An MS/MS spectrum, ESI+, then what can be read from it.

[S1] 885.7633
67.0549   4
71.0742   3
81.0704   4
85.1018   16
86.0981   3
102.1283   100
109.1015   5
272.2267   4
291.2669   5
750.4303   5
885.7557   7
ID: Tentative composition C55H101N2O6+. This ion alone may not settle the call. Observed at 12.5 min.
Peaks: 67.0549 = C5H7+ | 81.0704 = C6H9+ | 85.1018 = C6H13+ | 102.1283 = C6H16N+ | 109.1015 = C8H13+ | 291.2669 = C15H35N2O3+

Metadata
Source: Homo sapiens
Study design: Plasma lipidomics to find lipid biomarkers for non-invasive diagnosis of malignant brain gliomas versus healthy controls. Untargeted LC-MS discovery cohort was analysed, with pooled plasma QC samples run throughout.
Material: plasma
Extract: chloroform/methanol (2:1)
Dataset: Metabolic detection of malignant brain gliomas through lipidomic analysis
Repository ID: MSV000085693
